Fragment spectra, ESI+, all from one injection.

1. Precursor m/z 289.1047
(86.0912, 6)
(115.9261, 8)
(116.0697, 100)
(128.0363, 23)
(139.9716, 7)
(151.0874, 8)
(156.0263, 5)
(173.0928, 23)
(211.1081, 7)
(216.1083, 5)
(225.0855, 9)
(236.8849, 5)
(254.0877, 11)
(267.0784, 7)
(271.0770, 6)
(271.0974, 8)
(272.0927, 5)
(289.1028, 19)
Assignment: Best ion formula, uncertain: C11H17N2O7+. This scan alone may not settle the call. Retention 1.4 min.
Peak assignments: 289.1028 C11H17N2O7+ precursor | 254.0877 C11H14N2O5+• | 225.0855 C10H13N2O4+ (loss of CH2O2 + H2O) | 116.0697 C5H10NO2+

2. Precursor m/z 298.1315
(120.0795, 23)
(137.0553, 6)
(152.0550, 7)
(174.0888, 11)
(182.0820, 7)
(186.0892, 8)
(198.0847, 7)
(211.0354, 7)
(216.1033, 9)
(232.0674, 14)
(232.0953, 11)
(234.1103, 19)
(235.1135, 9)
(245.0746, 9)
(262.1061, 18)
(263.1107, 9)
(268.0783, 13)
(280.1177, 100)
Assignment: Unassigned. Retention 1.2 min.

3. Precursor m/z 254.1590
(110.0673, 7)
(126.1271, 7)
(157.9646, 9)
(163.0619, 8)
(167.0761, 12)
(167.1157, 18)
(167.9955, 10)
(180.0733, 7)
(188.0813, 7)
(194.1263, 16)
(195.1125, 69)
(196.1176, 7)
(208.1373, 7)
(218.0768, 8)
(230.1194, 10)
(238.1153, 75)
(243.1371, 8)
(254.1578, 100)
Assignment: Best ion formula, uncertain: C11H20N5O2+. This scan alone may not settle the call. Retention 1.2 min.

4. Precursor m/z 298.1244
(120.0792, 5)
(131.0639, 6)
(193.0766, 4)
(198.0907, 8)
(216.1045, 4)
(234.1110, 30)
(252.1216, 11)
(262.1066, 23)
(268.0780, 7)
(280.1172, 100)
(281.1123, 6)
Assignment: Best ion formula, uncertain: C12H21NNaO6+. This ion alone may not settle the call. Retention 1.3 min.

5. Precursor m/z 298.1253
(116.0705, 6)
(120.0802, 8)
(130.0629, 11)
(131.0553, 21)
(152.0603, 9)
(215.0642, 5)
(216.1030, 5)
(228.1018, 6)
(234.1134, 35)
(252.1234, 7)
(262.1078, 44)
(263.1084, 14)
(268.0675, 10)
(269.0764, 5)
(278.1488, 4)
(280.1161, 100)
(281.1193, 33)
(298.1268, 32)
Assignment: Best ion formula, uncertain: C12H21NNaO6+. This ion alone may not settle the call. Retention 1.4 min.

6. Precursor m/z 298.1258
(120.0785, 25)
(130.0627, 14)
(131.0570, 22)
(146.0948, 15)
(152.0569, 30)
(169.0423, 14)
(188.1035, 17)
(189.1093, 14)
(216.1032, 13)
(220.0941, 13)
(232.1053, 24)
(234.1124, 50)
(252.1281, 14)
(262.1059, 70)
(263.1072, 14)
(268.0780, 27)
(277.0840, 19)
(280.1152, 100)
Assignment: C14H20NO6+; most likely C14H19NO6 as [M+H]+. No structure assigned. This scan alone may not settle the call. Retention 1.2 min.
Candidates for C14H19NO6 [M+H]+, with the chance of each: O=C(O)C(Cc1ccccc1)NCC1(O)OCC(O)C1O, p=0.16 | O=C(O)C(Cc1ccccc1)NCC(=O)C(O)C(O)CO, p=0.07 | not listed, p=0.77
Peak assignments: 280.1152 C14H18NO5+ (loss of H2O) | 268.0780 C12H14NO6+ (loss of C2H6) | 262.1059 C14H16NO4+ (loss of 2 H2O) | 234.1124 C13H16NO3+ (loss of CH2O2 + H2O) | 220.0941 C12H14NO3+ (loss of C2H6O3) | 146.0948 C10H12N+

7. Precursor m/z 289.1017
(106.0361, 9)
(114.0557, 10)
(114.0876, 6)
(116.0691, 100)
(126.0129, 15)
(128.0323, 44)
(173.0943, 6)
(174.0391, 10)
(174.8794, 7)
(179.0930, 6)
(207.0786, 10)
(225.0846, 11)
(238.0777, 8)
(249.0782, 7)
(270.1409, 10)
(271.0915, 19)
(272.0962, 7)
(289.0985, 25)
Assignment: C11H17N2O7+; most likely C11H16N2O7 as [M+H]+. No structure assigned. Class: Carboxylic acids and derivatives. Retention 1.3 min.
Peak assignments: 289.0985 C11H17N2O7+ precursor | 271.0915 C11H15N2O6+ (loss of H2O) | 225.0846 C10H13N2O4+ (loss of CH2O2 + H2O) | 174.0391 C6H8NO5+ | 128.0323 C5H6NO3+ | 116.0691 C5H10NO2+

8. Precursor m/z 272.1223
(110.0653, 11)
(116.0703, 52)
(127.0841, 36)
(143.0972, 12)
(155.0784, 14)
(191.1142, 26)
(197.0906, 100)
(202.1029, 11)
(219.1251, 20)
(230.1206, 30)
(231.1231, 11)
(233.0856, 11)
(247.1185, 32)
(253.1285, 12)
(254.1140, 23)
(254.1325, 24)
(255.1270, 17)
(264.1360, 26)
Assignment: Best ion formula, uncertain: C11H18N3O5+. This scan alone may not settle the call. Retention 1.2 min.

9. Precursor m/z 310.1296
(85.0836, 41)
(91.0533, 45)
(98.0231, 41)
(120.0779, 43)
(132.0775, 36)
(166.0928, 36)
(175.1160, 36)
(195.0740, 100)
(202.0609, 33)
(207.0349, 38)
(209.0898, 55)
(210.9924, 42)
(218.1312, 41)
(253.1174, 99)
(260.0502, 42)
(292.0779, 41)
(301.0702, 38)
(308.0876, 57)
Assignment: Low-mass fragments fit 98.0231 C4H4NO2+, 91.0533 C7H7+. Often a marker: 91.0533 (benzyl or tropylium); isomers are possible. Retention 1.2 min.

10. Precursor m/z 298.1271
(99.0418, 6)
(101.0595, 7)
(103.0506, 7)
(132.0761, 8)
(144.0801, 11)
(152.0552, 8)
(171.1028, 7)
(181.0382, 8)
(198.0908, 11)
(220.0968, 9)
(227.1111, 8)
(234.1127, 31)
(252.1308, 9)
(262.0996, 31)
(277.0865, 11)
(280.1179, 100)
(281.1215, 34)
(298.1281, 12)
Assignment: Best ion formula, uncertain: C14H20NO6+. Retention 1.3 min.
Peak assignments: 280.1179 C14H18NO5+ (loss of H2O) | 234.1127 C13H16NO3+ (loss of CH2O2 + H2O) | 220.0968 C12H14NO3+ (loss of C2H6O3) | 198.0908 C13H12NO+ | 152.0552 C4H10NO5+ | 144.0801 C10H10N+ | 101.0595 C5H9O2+

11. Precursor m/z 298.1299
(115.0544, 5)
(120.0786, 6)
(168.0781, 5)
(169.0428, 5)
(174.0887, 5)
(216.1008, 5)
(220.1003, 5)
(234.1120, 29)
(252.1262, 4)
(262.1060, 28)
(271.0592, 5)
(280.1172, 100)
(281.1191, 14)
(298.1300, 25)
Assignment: Best ion formula, uncertain: C14H20NO6+. Retention 1.3 min.
Peak assignments: 298.1300 C14H20NO6+ precursor | 280.1172 C14H18NO5+ (loss of H2O) | 262.1060 C14H16NO4+ (loss of 2 H2O) | 234.1120 C13H16NO3+ (loss of CH2O2 + H2O) | 216.1008 C13H14NO2+ (loss of CH6O4) | 115.0544 C9H7+

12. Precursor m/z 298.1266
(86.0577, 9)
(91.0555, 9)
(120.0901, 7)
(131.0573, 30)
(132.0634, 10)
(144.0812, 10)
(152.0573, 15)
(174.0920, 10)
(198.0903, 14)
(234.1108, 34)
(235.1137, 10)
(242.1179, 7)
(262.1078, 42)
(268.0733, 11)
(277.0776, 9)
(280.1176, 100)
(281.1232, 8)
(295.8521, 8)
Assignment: Best ion formula, uncertain: C14H20NO6+. Retention 1.2 min.
Peak assignments: 280.1176 C14H18NO5+ (loss of H2O) | 234.1108 C13H16NO3+ (loss of CH2O2 + H2O) | 198.0903 C13H12NO+

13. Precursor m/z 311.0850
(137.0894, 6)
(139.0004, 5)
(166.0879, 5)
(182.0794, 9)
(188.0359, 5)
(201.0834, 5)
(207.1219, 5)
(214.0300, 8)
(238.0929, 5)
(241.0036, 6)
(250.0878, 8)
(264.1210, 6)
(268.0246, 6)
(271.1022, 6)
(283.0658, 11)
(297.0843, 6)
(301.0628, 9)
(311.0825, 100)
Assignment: Best ion formula, uncertain: C11H16N2NaO7+. This ion alone may not settle the call. Retention 1.4 min.

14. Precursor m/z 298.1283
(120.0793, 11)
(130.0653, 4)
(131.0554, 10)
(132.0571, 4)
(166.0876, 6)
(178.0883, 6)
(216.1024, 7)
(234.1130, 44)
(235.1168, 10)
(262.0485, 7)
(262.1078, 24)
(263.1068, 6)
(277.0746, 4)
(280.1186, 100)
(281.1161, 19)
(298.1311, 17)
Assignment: Best ion formula, uncertain: C14H20NO6+. This scan alone may not settle the call. Retention 1.3 min.

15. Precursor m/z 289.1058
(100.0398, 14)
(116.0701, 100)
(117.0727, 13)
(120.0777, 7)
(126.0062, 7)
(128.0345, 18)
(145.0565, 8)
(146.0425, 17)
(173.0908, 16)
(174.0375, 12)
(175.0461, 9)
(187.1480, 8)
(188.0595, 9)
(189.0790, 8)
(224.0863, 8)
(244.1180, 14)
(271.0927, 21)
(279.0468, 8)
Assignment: Mass differences fit H2O to 271.0927. Low-mass fragments fit 116.0701 C5H10NO2+, 100.0398 C4H6NO2+. Retention 1.4 min.

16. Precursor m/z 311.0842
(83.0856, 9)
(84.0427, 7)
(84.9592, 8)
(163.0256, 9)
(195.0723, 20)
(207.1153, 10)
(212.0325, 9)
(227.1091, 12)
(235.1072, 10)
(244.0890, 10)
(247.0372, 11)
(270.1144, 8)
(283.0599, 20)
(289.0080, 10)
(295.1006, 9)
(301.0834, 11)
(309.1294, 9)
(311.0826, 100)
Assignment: Low-mass fragments fit 83.0856 C6H11+. Retention 1.4 min.

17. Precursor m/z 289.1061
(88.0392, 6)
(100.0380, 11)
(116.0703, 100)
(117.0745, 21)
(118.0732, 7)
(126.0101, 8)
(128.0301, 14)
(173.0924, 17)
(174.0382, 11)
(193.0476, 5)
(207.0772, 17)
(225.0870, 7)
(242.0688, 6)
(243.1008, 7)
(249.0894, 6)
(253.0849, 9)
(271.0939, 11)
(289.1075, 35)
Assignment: Mass differences fit H2O to 271.0939. Low-mass fragments fit 116.0703 C5H10NO2+, 88.0392 C3H6NO2+. Retention 1.4 min.

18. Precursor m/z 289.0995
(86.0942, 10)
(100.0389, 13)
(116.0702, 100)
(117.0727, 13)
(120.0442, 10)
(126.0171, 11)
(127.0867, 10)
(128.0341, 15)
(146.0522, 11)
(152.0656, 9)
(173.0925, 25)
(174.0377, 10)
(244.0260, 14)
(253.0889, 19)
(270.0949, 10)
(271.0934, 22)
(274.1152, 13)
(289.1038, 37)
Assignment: Low-mass fragments fit 127.0867 C6H11N2O+, 116.0702 C5H10NO2+, 100.0389 C4H6NO2+. Retention 1.2 min.

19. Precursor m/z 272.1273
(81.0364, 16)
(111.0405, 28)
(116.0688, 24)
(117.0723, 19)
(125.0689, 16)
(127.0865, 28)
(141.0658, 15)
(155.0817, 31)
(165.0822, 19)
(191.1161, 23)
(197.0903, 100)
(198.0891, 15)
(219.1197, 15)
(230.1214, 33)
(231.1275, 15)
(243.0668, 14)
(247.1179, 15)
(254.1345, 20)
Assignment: Low-mass fragments fit 127.0865 C6H11N2O+. Retention 1.2 min.

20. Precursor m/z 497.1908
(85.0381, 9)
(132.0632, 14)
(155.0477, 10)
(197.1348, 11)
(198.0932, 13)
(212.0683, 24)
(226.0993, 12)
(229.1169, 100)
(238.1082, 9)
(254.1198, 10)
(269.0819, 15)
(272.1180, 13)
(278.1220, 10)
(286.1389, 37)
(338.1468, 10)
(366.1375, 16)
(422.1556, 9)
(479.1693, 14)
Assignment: Low-mass fragments fit 85.0381 C3H5N2O+. Retention 1.3 min.

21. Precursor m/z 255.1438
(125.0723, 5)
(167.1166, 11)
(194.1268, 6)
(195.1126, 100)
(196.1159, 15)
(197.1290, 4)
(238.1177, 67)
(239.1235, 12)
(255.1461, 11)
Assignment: C11H19N4O3+; most likely C11H18N4O3 as [M+H]+. No structure assigned. Retention 1.4 min.
Candidates for C11H18N4O3 [M+H]+, with the chance of each: NC(=O)NCCCC1NC(=O)C2CCCN2C1=O (in silico), p=0.22 | not listed, p=0.78
Peak assignments: 255.1461 C11H19N4O3+ precursor | 238.1177 C11H16N3O3+ (loss of NH3) | 195.1126 C10H15N2O2+ (loss of CH4N2O) | 194.1268 C10H16N3O+ (loss of CH3NO2) | 167.1166 C9H15N2O+ (loss of C2H4N2O2)

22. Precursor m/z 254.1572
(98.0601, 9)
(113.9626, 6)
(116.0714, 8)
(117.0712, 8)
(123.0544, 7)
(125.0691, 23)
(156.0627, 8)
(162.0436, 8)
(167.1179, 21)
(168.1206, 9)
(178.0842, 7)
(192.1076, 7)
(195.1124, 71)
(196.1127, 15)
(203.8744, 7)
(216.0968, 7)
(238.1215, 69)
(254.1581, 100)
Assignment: Low-mass fragments fit 98.0601 C5H8NO+. Retention 1.2 min.

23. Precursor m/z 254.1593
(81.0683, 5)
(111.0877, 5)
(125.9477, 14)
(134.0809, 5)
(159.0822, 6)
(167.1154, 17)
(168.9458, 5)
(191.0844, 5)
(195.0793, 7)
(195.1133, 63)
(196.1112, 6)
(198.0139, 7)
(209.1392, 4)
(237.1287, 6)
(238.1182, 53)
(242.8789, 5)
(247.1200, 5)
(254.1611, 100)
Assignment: Composition C11H20N5O2+; not identified further. This scan alone may not settle the call. Retention 1.3 min.

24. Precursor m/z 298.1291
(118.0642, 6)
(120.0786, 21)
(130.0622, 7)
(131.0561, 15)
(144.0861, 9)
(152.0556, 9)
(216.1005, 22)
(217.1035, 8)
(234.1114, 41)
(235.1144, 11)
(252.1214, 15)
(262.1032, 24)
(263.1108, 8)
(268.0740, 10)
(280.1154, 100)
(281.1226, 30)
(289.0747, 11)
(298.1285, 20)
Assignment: C14H20NO6+; most likely C14H19NO6 as [M+H]+. No structure assigned. Retention 1.4 min.
Candidates for C14H19NO6 [M+H]+, with the chance of each: O=C(O)C(Cc1ccccc1)NCC(=O)C(O)C(O)CO, p=0.20 | O=C(O)C(Cc1ccccc1)NCC1(O)OCC(O)C1O, p=0.05 | not listed, p=0.75
Peak assignments: 298.1285 C14H20NO6+ precursor | 281.1226 C14H19NO5+• | 280.1154 C14H18NO5+ (loss of H2O) | 252.1214 C13H18NO4+ (loss of CH2O2) | 234.1114 C13H16NO3+ (loss of CH2O2 + H2O) | 216.1005 C13H14NO2+ (loss of CH6O4) | 152.0556 C4H10NO5+ | 118.0642 C8H8N+

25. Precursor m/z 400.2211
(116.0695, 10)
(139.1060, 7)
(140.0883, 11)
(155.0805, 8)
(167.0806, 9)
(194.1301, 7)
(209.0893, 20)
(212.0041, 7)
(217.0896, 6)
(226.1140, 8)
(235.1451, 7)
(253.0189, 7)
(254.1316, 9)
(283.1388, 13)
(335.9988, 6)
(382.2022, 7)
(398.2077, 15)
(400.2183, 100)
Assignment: Best ion formula, uncertain: C20H31N3NaO4+. This ion alone may not settle the call. Retention 1.3 min.
Peak assignments: 400.2183 C20H31N3NaO4+ precursor | 283.1388 C15H20N2NaO2+ | 226.1140 C8H17N3NaO3+ | 194.1301 C12H18O2+• | 155.0805 C7H11N2O2+ | 116.0695 C5H10NO2+

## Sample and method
Organism: Homo sapiens
Instrument: maXis impact HD
Extract: 90% ethanol-water
Method: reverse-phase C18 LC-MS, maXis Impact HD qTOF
Material: stool (fecal swab)
Study: American Gut Phase 1 - Metabolomics
Keywords: human, stool, fecal, metabolome
